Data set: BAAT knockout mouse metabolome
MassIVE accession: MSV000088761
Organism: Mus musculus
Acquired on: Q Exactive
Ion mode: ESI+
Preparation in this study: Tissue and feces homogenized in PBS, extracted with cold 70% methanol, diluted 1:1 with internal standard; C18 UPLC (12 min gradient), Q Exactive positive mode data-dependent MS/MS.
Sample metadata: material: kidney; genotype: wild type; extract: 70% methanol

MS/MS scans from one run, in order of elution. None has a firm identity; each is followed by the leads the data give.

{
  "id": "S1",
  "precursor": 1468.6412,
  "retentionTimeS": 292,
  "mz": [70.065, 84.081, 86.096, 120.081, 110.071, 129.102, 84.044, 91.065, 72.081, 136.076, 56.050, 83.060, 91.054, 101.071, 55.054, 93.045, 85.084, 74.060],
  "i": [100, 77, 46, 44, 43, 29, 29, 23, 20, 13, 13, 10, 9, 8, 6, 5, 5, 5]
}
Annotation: Low-mass fragments fit 136.076 C8H10NO+, 129.102 C6H13N2O+, 120.081 C8H10N+, 110.071 C5H8N3+, 101.071 C4H9N2O+, 93.045 C5H5N2+, 91.054 C7H7+, 86.096 C5H12N+, 84.081 C5H10N+, 84.044 C4H6NO+, 83.060 C4H7N2+, 74.060 C3H8NO+, 72.081 C4H10N+, 70.065 C4H8N+, 56.050 C3H6N+, 55.054 C4H7+. Often a marker: 120.081 (phenylalanine immonium), 110.071 (histidine immonium), 86.096 (leucine or isoleucine immonium); isomers are possible.

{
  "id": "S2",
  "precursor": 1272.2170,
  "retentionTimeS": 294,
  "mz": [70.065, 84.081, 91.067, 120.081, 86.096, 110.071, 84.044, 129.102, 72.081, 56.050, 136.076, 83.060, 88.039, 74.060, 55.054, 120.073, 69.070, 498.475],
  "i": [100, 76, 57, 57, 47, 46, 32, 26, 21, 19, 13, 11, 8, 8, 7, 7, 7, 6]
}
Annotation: Low-mass fragments fit 136.076 C8H10NO+, 129.102 C6H13N2O+, 120.081 C8H10N+, 110.071 C5H8N3+, 88.039 C3H6NO2+, 86.096 C5H12N+, 84.081 C5H10N+, 84.044 C4H6NO+, 83.060 C4H7N2+, 74.060 C3H8NO+, 72.081 C4H10N+, 70.065 C4H8N+, 69.070 C5H9+, 56.050 C3H6N+, 55.054 C4H7+. Often a marker: 120.081 (phenylalanine immonium), 110.071 (histidine immonium), 86.096 (leucine or isoleucine immonium); isomers are possible.

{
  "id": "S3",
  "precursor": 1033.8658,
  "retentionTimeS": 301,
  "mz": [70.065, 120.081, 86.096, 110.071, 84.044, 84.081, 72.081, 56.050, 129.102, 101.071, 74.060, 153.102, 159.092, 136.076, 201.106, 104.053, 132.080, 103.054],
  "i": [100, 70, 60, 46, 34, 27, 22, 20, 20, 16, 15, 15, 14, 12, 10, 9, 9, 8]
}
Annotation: Low-mass fragments fit 159.092 C10H11N2+, 153.102 C8H13N2O+, 136.076 C8H10NO+, 132.080 C9H10N+, 129.102 C6H13N2O+, 120.081 C8H10N+, 110.071 C5H8N3+, 103.054 C8H7+, 101.071 C4H9N2O+, 86.096 C5H12N+, 84.081 C5H10N+, 84.044 C4H6NO+, 74.060 C3H8NO+, 72.081 C4H10N+, 70.065 C4H8N+, 56.050 C3H6N+. Often a marker: 120.081 (phenylalanine immonium), 110.071 (histidine immonium), 86.096 (leucine or isoleucine immonium); isomers are possible.

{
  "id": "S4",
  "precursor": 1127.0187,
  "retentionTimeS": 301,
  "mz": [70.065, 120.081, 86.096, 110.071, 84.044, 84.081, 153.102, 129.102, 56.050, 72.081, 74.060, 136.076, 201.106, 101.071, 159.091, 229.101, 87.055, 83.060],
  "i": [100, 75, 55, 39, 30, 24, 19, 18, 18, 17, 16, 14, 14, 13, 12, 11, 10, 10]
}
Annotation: Low-mass fragments fit 159.091 C10H11N2+, 153.102 C8H13N2O+, 136.076 C8H10NO+, 129.102 C6H13N2O+, 120.081 C8H10N+, 110.071 C5H8N3+, 101.071 C4H9N2O+, 87.055 C3H7N2O+, 86.096 C5H12N+, 84.081 C5H10N+, 84.044 C4H6NO+, 83.060 C4H7N2+, 74.060 C3H8NO+, 72.081 C4H10N+, 70.065 C4H8N+, 56.050 C3H6N+. Often a marker: 120.081 (phenylalanine immonium), 110.071 (histidine immonium), 86.096 (leucine or isoleucine immonium); isomers are possible.

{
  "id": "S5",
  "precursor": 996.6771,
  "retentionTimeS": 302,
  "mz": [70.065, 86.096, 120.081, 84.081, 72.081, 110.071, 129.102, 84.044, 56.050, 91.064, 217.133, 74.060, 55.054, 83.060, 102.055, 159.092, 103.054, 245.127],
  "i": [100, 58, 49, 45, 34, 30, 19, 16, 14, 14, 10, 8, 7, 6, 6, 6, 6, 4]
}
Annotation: Low-mass fragments fit 159.092 C10H11N2+, 129.102 C6H13N2O+, 120.081 C8H10N+, 110.071 C5H8N3+, 103.054 C8H7+, 102.055 C4H8NO2+, 86.096 C5H12N+, 84.081 C5H10N+, 84.044 C4H6NO+, 83.060 C4H7N2+, 74.060 C3H8NO+, 72.081 C4H10N+, 70.065 C4H8N+, 56.050 C3H6N+, 55.054 C4H7+. Often a marker: 120.081 (phenylalanine immonium), 110.071 (histidine immonium), 86.096 (leucine or isoleucine immonium); isomers are possible.

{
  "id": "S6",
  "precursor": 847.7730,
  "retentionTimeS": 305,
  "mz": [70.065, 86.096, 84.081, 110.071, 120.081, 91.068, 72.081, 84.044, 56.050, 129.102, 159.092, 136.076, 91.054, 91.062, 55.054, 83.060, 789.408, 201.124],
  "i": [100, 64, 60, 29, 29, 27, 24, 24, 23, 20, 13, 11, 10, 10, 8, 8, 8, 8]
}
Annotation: Low-mass fragments fit 159.092 C10H11N2+, 136.076 C8H10NO+, 129.102 C6H13N2O+, 120.081 C8H10N+, 110.071 C5H8N3+, 91.054 C7H7+, 86.096 C5H12N+, 84.081 C5H10N+, 84.044 C4H6NO+, 83.060 C4H7N2+, 72.081 C4H10N+, 70.065 C4H8N+, 56.050 C3H6N+, 55.054 C4H7+. Often a marker: 120.081 (phenylalanine immonium), 110.071 (histidine immonium), 86.096 (leucine or isoleucine immonium); isomers are possible.

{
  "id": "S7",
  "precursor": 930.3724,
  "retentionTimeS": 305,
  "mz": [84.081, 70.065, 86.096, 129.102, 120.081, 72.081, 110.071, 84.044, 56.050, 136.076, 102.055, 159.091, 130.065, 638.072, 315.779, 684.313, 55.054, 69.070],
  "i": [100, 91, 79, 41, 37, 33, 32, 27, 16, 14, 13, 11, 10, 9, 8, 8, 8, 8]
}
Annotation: Low-mass fragments fit 159.091 C10H11N2+, 136.076 C8H10NO+, 130.065 C9H8N+, 129.102 C6H13N2O+, 120.081 C8H10N+, 110.071 C5H8N3+, 102.055 C4H8NO2+, 86.096 C5H12N+, 84.081 C5H10N+, 84.044 C4H6NO+, 72.081 C4H10N+, 70.065 C4H8N+, 69.070 C5H9+, 56.050 C3H6N+, 55.054 C4H7+. Often a marker: 120.081 (phenylalanine immonium), 110.071 (histidine immonium), 86.096 (leucine or isoleucine immonium); isomers are possible.

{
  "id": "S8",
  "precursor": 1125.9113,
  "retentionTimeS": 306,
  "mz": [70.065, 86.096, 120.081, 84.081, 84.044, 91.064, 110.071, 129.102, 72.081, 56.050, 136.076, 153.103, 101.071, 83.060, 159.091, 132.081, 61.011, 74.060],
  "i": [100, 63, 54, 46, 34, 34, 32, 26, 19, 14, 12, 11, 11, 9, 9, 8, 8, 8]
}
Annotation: Low-mass fragments fit 159.091 C10H11N2+, 153.103 C8H13N2O+, 136.076 C8H10NO+, 132.081 C9H10N+, 129.102 C6H13N2O+, 120.081 C8H10N+, 110.071 C5H8N3+, 101.071 C4H9N2O+, 86.096 C5H12N+, 84.081 C5H10N+, 84.044 C4H6NO+, 83.060 C4H7N2+, 74.060 C3H8NO+, 72.081 C4H10N+, 70.065 C4H8N+, 56.050 C3H6N+. Often a marker: 120.081 (phenylalanine immonium), 110.071 (histidine immonium), 86.096 (leucine or isoleucine immonium); isomers are possible.

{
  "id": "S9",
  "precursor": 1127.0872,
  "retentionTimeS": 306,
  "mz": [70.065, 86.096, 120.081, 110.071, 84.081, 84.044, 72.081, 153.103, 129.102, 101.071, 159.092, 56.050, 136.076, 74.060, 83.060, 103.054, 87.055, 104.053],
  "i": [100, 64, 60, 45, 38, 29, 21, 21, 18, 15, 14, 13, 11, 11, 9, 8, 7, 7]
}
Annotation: Low-mass fragments fit 159.092 C10H11N2+, 153.103 C8H13N2O+, 136.076 C8H10NO+, 129.102 C6H13N2O+, 120.081 C8H10N+, 110.071 C5H8N3+, 103.054 C8H7+, 101.071 C4H9N2O+, 87.055 C3H7N2O+, 86.096 C5H12N+, 84.081 C5H10N+, 84.044 C4H6NO+, 83.060 C4H7N2+, 74.060 C3H8NO+, 72.081 C4H10N+, 70.065 C4H8N+, 56.050 C3H6N+. Often a marker: 120.081 (phenylalanine immonium), 110.071 (histidine immonium), 86.096 (leucine or isoleucine immonium); isomers are possible.

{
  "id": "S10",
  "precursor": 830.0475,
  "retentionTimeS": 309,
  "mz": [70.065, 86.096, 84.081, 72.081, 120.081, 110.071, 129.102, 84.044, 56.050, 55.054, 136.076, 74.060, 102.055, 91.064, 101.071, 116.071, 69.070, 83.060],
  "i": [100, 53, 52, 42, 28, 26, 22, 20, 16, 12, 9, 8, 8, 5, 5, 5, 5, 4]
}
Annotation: Low-mass fragments fit 136.076 C8H10NO+, 129.102 C6H13N2O+, 120.081 C8H10N+, 116.071 C5H10NO2+, 110.071 C5H8N3+, 102.055 C4H8NO2+, 101.071 C4H9N2O+, 86.096 C5H12N+, 84.081 C5H10N+, 84.044 C4H6NO+, 74.060 C3H8NO+, 72.081 C4H10N+, 70.065 C4H8N+, 56.050 C3H6N+, 55.054 C4H7+. Often a marker: 120.081 (phenylalanine immonium), 110.071 (histidine immonium), 86.096 (leucine or isoleucine immonium); isomers are possible.

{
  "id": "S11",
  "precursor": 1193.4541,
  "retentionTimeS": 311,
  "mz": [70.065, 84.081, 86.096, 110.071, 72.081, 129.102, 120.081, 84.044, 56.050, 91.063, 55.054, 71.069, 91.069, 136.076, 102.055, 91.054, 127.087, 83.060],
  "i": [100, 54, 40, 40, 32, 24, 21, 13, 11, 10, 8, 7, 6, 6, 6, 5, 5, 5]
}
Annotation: Low-mass fragments fit 136.076 C8H10NO+, 129.102 C6H13N2O+, 127.087 C6H11N2O+, 120.081 C8H10N+, 110.071 C5H8N3+, 102.055 C4H8NO2+, 91.054 C7H7+, 86.096 C5H12N+, 84.081 C5H10N+, 84.044 C4H6NO+, 72.081 C4H10N+, 70.065 C4H8N+, 56.050 C3H6N+, 55.054 C4H7+. Often a marker: 120.081 (phenylalanine immonium), 110.071 (histidine immonium), 86.096 (leucine or isoleucine immonium); isomers are possible.

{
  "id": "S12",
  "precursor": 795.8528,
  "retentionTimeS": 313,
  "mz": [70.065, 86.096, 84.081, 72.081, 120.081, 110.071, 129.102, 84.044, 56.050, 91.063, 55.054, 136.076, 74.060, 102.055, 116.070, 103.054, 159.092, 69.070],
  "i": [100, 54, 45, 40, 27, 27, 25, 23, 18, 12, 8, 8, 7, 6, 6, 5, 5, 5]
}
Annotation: Low-mass fragments fit 159.092 C10H11N2+, 136.076 C8H10NO+, 129.102 C6H13N2O+, 120.081 C8H10N+, 116.070 C5H10NO2+, 110.071 C5H8N3+, 103.054 C8H7+, 102.055 C4H8NO2+, 86.096 C5H12N+, 84.081 C5H10N+, 84.044 C4H6NO+, 74.060 C3H8NO+, 72.081 C4H10N+, 70.065 C4H8N+, 69.070 C5H9+, 56.050 C3H6N+, 55.054 C4H7+. Often a marker: 120.081 (phenylalanine immonium), 110.071 (histidine immonium), 86.096 (leucine or isoleucine immonium); isomers are possible.

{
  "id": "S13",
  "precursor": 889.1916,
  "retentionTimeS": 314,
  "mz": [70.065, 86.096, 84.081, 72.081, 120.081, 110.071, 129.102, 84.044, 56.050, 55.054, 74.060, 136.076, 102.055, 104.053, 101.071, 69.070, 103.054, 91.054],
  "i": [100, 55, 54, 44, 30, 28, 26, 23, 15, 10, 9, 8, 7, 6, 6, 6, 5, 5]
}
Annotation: Low-mass fragments fit 136.076 C8H10NO+, 129.102 C6H13N2O+, 120.081 C8H10N+, 110.071 C5H8N3+, 102.055 C4H8NO2+, 101.071 C4H9N2O+, 86.096 C5H12N+, 84.081 C5H10N+, 84.044 C4H6NO+, 74.060 C3H8NO+, 72.081 C4H10N+, 70.065 C4H8N+, 69.070 C5H9+, 56.050 C3H6N+, 55.054 C4H7+. Often a marker: 120.081 (phenylalanine immonium), 110.071 (histidine immonium), 86.096 (leucine or isoleucine immonium); isomers are possible.

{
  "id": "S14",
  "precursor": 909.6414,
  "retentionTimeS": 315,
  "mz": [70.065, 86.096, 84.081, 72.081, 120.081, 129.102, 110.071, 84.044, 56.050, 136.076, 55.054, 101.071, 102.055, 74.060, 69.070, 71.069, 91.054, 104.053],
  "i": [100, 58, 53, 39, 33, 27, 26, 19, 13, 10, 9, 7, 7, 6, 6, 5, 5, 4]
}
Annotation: Low-mass fragments fit 136.076 C8H10NO+, 129.102 C6H13N2O+, 120.081 C8H10N+, 110.071 C5H8N3+, 102.055 C4H8NO2+, 101.071 C4H9N2O+, 86.096 C5H12N+, 84.081 C5H10N+, 84.044 C4H6NO+, 74.060 C3H8NO+, 72.081 C4H10N+, 70.065 C4H8N+, 69.070 C5H9+, 56.050 C3H6N+, 55.054 C4H7+. Often a marker: 120.081 (phenylalanine immonium), 110.071 (histidine immonium), 86.096 (leucine or isoleucine immonium); isomers are possible.

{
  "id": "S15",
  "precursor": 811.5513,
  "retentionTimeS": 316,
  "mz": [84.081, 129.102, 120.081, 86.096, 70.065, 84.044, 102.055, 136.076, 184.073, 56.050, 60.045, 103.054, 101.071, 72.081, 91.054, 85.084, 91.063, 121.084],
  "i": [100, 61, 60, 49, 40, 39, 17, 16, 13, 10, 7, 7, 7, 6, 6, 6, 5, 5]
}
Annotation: Low-mass fragments fit 136.076 C8H10NO+, 129.102 C6H13N2O+, 120.081 C8H10N+, 103.054 C8H7+, 102.055 C4H8NO2+, 101.071 C4H9N2O+, 91.054 C7H7+, 86.096 C5H12N+, 84.081 C5H10N+, 84.044 C4H6NO+, 72.081 C4H10N+, 70.065 C4H8N+, 60.045 C2H6NO+, 56.050 C3H6N+. Often a marker: 136.076 (tyrosine immonium), 120.081 (phenylalanine immonium), 84.081 (lysine or pipecolate immonium); isomers are possible.

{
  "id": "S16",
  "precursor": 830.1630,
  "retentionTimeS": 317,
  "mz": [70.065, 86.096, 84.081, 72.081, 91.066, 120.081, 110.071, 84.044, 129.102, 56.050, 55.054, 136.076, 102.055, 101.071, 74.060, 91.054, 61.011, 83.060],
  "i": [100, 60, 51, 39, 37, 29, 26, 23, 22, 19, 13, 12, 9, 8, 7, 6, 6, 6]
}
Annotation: Low-mass fragments fit 136.076 C8H10NO+, 129.102 C6H13N2O+, 120.081 C8H10N+, 110.071 C5H8N3+, 102.055 C4H8NO2+, 101.071 C4H9N2O+, 91.054 C7H7+, 86.096 C5H12N+, 84.081 C5H10N+, 84.044 C4H6NO+, 83.060 C4H7N2+, 74.060 C3H8NO+, 72.081 C4H10N+, 70.065 C4H8N+, 56.050 C3H6N+, 55.054 C4H7+. Often a marker: 120.081 (phenylalanine immonium), 110.071 (histidine immonium), 86.096 (leucine or isoleucine immonium); isomers are possible.

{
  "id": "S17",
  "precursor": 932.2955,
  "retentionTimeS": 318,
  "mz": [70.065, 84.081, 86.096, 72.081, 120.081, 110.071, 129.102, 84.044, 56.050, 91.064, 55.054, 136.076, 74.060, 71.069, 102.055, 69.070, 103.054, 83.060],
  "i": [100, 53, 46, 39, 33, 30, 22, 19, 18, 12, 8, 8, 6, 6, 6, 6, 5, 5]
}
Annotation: Low-mass fragments fit 136.076 C8H10NO+, 129.102 C6H13N2O+, 120.081 C8H10N+, 110.071 C5H8N3+, 103.054 C8H7+, 102.055 C4H8NO2+, 86.096 C5H12N+, 84.081 C5H10N+, 84.044 C4H6NO+, 74.060 C3H8NO+, 72.081 C4H10N+, 70.065 C4H8N+, 69.070 C5H9+, 56.050 C3H6N+, 55.054 C4H7+. Often a marker: 120.081 (phenylalanine immonium), 110.071 (histidine immonium), 86.096 (leucine or isoleucine immonium); isomers are possible.

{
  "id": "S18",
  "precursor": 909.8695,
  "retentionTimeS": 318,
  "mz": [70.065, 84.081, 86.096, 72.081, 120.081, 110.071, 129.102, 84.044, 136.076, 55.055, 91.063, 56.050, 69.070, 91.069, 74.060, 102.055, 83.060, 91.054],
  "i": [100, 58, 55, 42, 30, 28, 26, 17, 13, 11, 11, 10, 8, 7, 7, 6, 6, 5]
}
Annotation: Low-mass fragments fit 136.076 C8H10NO+, 129.102 C6H13N2O+, 120.081 C8H10N+, 110.071 C5H8N3+, 102.055 C4H8NO2+, 86.096 C5H12N+, 84.081 C5H10N+, 84.044 C4H6NO+, 83.060 C4H7N2+, 74.060 C3H8NO+, 72.081 C4H10N+, 70.065 C4H8N+, 69.070 C5H9+, 56.050 C3H6N+, 55.055 C4H7+. Often a marker: 120.081 (phenylalanine immonium), 110.071 (histidine immonium), 86.096 (leucine or isoleucine immonium); isomers are possible.

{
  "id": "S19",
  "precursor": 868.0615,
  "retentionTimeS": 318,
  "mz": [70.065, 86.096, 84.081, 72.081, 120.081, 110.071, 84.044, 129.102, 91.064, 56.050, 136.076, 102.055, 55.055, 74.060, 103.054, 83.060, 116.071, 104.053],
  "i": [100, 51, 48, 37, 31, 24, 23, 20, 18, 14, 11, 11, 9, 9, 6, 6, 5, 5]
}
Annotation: Low-mass fragments fit 136.076 C8H10NO+, 129.102 C6H13N2O+, 120.081 C8H10N+, 110.071 C5H8N3+, 103.054 C8H7+, 102.055 C4H8NO2+, 86.096 C5H12N+, 84.081 C5H10N+, 84.044 C4H6NO+, 83.060 C4H7N2+, 74.060 C3H8NO+, 72.081 C4H10N+, 70.065 C4H8N+, 56.050 C3H6N+, 55.055 C4H7+. Often a marker: 120.081 (phenylalanine immonium), 110.071 (histidine immonium), 86.096 (leucine or isoleucine immonium); isomers are possible.

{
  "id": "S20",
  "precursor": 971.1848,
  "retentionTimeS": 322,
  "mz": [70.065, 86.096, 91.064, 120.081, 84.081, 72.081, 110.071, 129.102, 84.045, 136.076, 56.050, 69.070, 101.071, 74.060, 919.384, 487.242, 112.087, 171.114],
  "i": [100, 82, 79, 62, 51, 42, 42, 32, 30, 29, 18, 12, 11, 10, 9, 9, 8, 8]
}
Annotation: Low-mass fragments fit 129.102 C6H13N2O+, 120.081 C8H10N+, 112.087 C5H10N3+, 110.071 C5H8N3+, 101.071 C4H9N2O+, 86.096 C5H12N+, 84.081 C5H10N+, 84.045 C4H6NO+, 74.060 C3H8NO+, 72.081 C4H10N+, 70.065 C4H8N+, 69.070 C5H9+, 56.050 C3H6N+. Often a marker: 120.081 (phenylalanine immonium), 110.071 (histidine immonium), 86.096 (leucine or isoleucine immonium); isomers are possible.

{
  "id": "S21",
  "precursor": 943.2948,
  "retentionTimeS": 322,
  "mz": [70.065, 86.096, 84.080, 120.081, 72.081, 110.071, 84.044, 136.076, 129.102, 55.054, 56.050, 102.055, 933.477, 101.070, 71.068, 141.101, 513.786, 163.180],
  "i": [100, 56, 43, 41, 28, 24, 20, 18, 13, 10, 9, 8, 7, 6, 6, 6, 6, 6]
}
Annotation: Low-mass fragments fit 136.076 C8H10NO+, 129.102 C6H13N2O+, 120.081 C8H10N+, 110.071 C5H8N3+, 102.055 C4H8NO2+, 101.070 C4H9N2O+, 86.096 C5H12N+, 84.080 C5H10N+, 84.044 C4H6NO+, 72.081 C4H10N+, 70.065 C4H8N+, 56.050 C3H6N+, 55.054 C4H7+. Often a marker: 136.076 (tyrosine immonium), 120.081 (phenylalanine immonium), 110.071 (histidine immonium); isomers are possible.

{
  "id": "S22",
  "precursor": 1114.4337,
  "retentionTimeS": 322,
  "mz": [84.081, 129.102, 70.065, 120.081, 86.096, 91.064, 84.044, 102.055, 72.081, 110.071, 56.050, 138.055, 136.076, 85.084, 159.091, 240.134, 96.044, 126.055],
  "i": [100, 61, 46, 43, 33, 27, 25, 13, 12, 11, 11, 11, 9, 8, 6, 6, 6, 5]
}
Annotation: Low-mass fragments fit 159.091 C10H11N2+, 138.055 C7H8NO2+, 136.076 C8H10NO+, 129.102 C6H13N2O+, 126.055 C6H8NO2+, 120.081 C8H10N+, 110.071 C5H8N3+, 102.055 C4H8NO2+, 96.044 C5H6NO+, 86.096 C5H12N+, 84.081 C5H10N+, 84.044 C4H6NO+, 72.081 C4H10N+, 70.065 C4H8N+, 56.050 C3H6N+. Often a marker: 120.081 (phenylalanine immonium), 86.096 (leucine or isoleucine immonium), 84.081 (lysine or pipecolate immonium); isomers are possible.

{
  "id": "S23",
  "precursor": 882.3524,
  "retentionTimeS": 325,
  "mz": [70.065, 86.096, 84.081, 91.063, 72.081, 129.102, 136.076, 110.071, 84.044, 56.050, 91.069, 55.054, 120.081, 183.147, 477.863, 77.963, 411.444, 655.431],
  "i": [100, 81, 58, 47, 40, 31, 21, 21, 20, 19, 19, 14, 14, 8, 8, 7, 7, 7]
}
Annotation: Low-mass fragments fit 136.076 C8H10NO+, 129.102 C6H13N2O+, 120.081 C8H10N+, 110.071 C5H8N3+, 86.096 C5H12N+, 84.081 C5H10N+, 84.044 C4H6NO+, 72.081 C4H10N+, 70.065 C4H8N+, 56.050 C3H6N+, 55.054 C4H7+. Often a marker: 136.076 (tyrosine immonium), 110.071 (histidine immonium), 86.096 (leucine or isoleucine immonium); isomers are possible.

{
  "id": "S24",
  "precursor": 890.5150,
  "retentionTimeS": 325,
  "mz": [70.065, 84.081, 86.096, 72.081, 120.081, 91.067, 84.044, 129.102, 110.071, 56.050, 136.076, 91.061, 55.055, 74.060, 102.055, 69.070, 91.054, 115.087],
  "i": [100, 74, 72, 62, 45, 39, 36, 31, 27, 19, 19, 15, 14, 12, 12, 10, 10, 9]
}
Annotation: Low-mass fragments fit 136.076 C8H10NO+, 129.102 C6H13N2O+, 120.081 C8H10N+, 115.087 C5H11N2O+, 110.071 C5H8N3+, 102.055 C4H8NO2+, 91.054 C7H7+, 86.096 C5H12N+, 84.081 C5H10N+, 84.044 C4H6NO+, 74.060 C3H8NO+, 72.081 C4H10N+, 70.065 C4H8N+, 69.070 C5H9+, 56.050 C3H6N+, 55.055 C4H7+. Often a marker: 136.076 (tyrosine immonium), 120.081 (phenylalanine immonium), 110.071 (histidine immonium); isomers are possible.

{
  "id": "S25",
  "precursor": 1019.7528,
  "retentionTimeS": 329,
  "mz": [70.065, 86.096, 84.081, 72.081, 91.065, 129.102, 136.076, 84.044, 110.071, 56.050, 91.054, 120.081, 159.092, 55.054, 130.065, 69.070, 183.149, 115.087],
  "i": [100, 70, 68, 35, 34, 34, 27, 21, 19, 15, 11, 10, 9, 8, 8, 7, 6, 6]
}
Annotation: Low-mass fragments fit 159.092 C10H11N2+, 136.076 C8H10NO+, 130.065 C9H8N+, 129.102 C6H13N2O+, 120.081 C8H10N+, 115.087 C5H11N2O+, 110.071 C5H8N3+, 91.054 C7H7+, 86.096 C5H12N+, 84.081 C5H10N+, 84.044 C4H6NO+, 72.081 C4H10N+, 70.065 C4H8N+, 69.070 C5H9+, 56.050 C3H6N+, 55.054 C4H7+. Often a marker: 136.076 (tyrosine immonium), 110.071 (histidine immonium), 86.096 (leucine or isoleucine immonium); isomers are possible.
